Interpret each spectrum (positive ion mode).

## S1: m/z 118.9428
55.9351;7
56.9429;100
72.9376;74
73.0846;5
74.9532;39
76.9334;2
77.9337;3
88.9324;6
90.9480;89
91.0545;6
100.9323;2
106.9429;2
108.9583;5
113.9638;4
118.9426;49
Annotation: Reads as inorganic or metal-containing ion. RT = 0.2 min

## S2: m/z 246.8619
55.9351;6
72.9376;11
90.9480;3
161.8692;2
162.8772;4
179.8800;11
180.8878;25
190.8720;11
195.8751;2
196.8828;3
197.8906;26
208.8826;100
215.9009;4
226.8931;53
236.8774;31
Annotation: Reads as inorganic or metal-containing ion. RT = 0.2 min

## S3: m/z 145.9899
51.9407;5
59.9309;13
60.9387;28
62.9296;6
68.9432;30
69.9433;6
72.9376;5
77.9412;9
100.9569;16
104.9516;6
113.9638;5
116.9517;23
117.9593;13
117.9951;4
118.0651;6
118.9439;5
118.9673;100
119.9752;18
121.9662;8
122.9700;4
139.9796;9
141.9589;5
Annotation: Reads as inorganic or metal-containing ion. RT = 0.3 min

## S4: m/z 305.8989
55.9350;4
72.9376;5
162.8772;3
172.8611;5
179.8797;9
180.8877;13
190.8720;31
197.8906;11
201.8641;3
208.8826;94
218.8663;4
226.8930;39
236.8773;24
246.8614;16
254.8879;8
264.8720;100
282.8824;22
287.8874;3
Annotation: Reads as inorganic or metal-containing ion. RT = 0.3 min

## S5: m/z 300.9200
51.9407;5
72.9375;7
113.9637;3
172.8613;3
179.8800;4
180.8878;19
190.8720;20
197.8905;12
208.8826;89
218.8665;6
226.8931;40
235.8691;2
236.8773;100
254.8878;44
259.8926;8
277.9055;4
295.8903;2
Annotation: Reads as inorganic or metal-containing ion. RT = 0.3 min

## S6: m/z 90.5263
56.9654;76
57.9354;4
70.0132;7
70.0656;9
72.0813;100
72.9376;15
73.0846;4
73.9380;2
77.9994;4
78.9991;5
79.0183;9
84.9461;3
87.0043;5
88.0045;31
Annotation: Not annotated. RT = 0.3 min

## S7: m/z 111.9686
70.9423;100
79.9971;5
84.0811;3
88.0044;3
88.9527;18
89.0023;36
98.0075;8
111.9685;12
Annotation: Reads as inorganic or metal-containing ion. RT = 0.3 min

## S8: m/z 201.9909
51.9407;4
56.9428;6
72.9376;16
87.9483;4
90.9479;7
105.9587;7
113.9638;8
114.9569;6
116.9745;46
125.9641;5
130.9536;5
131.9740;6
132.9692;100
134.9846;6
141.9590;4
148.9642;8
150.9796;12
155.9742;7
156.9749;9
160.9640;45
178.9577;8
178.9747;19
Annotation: Reads as inorganic or metal-containing ion. RT = 0.3 min

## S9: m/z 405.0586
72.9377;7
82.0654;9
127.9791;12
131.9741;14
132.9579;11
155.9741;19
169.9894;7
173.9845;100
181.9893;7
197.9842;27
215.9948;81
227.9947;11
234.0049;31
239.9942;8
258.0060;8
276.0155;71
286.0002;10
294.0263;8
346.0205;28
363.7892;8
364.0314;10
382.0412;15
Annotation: Losses from the precursor: C5H7NO3 to 276.0155. Fragments with one fitting formula: 82.0654 C5H8N+. RT = 0.3 min

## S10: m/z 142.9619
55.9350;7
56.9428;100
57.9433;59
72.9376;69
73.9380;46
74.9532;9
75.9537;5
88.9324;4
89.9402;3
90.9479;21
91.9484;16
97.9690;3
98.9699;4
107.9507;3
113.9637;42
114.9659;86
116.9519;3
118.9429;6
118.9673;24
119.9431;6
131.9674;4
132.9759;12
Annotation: Reads as inorganic or metal-containing ion. RT = 0.3 min

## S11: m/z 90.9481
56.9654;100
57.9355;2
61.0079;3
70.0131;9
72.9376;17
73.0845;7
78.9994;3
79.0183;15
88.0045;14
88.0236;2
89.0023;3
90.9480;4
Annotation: Losses from the precursor: H2O to 72.9376. RT = 0.3 min

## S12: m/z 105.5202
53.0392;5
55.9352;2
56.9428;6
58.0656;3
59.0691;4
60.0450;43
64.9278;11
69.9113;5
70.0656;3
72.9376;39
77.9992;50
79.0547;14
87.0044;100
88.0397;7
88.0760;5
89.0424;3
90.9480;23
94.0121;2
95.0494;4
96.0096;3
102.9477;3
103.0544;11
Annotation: Not annotated. RT = 0.3 min

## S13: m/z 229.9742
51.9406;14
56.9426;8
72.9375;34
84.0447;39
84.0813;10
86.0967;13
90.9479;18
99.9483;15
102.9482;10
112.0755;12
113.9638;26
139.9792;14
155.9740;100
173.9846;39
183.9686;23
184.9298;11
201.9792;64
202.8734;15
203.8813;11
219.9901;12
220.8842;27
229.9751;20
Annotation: Likely iron adduct ion: FeC6H8NO5+. RT = 0.4 min

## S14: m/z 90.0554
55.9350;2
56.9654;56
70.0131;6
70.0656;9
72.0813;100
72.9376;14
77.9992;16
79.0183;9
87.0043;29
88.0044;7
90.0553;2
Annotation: No annotation. RT = 0.4 min

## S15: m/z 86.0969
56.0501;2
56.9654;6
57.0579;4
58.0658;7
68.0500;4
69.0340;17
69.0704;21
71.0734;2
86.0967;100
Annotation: Losses from the precursor: NH3 to 69.0704, C2H4 to 58.0658. Fragments with one fitting formula: 69.0704 C5H9+. RT = 0.4 min

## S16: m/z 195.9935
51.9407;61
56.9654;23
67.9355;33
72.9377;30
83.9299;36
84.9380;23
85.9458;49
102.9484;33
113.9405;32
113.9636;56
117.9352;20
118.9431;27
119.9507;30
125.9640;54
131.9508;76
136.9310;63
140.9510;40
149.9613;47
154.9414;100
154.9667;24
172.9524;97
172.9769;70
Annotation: Reads as inorganic or metal-containing ion. RT = 0.7 min

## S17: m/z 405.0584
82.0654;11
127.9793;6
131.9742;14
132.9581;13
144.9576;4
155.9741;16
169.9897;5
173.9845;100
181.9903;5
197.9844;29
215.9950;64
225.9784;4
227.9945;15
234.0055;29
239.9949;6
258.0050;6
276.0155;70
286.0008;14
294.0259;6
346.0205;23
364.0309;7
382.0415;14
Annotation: Losses from the precursor: C5H7NO3 to 276.0155. Fragments with one fitting formula: 82.0654 C5H8N+. Ranked ion formulas (unconfirmed): C12H20N2NaO8P2+, score 0.12. RT = 0.8 min

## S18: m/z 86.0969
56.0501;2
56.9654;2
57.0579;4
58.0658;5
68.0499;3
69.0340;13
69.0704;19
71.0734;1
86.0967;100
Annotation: Losses from the precursor: NH3 to 69.0704, C2H4 to 58.0658. Fragments with one fitting formula: 69.0704 C5H9+. RT = 1.0 min

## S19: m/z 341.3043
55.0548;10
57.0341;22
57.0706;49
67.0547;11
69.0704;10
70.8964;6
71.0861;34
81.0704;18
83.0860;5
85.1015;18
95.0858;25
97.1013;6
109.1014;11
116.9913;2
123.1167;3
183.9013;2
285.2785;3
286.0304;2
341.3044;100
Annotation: Likely the lipid MG 18:0 (C21H42O4, [M+H-H2O]+). RT = 1.1 min.
Assigned peaks: 55.0548 = C4H7+; 57.0341 = C3H5O+; 57.0706 = C4H9+; 67.0547 = C5H7+; 69.0704 = C5H9+; 71.0861 = C5H11+; 81.0704 = C6H9+; 83.0860 = C6H11+; 85.1015 = C6H13+; 95.0858 = C7H11+; 97.1013 = C7H13+; 109.1014 = C8H13+; 123.1167 = C9H15+; 285.2785 = C18H37O2+; 341.3044 = C21H41O3+ (precursor)

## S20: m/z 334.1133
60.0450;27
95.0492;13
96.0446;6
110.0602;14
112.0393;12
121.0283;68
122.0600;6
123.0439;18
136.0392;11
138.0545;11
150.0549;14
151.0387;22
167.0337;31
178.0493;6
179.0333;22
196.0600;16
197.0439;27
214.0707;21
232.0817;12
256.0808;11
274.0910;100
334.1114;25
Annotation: The ion is C13H20NO9+. RT = 1.1 min.
Assigned peaks: 60.0450 = C2H6NO+; 95.0492 = C6H7O+; 96.0446 = C5H6NO+; 110.0602 = C6H8NO+; 112.0393 = C5H6NO2+; 121.0283 = C7H5O2+; 122.0600 = C7H8NO+; 123.0439 = C7H7O2+; 136.0392 = C7H6NO2+; 138.0545 = C7H8NO2+; 150.0549 = C8H8NO2+; 151.0387 = C8H7O3+; 167.0337 = C8H7O4+; 178.0493 = C9H8NO3+; 179.0333 = C9H7O4+; 196.0600 = C9H10NO4+; 197.0439 = C9H9O5+; 214.0707 = C9H12NO5+; 232.0817 = C9H14NO6+; 256.0808 = C11H14NO6+; 334.1114 = C13H20NO9+ (precursor)

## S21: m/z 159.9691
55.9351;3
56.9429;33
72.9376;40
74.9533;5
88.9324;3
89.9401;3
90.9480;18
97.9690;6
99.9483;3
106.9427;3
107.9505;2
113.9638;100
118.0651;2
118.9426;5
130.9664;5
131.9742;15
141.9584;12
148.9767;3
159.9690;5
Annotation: Reads as inorganic or metal-containing ion. RT = 1.2 min

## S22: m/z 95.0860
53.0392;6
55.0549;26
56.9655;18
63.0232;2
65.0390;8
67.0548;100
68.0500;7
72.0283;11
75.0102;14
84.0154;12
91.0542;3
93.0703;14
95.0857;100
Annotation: Losses from the precursor: C2H4 to 67.0548. Fragments with one fitting formula: 93.0703 C7H9+, 67.0548 C5H7+, 65.0390 C5H5+. RT = 1.3 min

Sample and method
Instrument: Q Exactive Plus
Run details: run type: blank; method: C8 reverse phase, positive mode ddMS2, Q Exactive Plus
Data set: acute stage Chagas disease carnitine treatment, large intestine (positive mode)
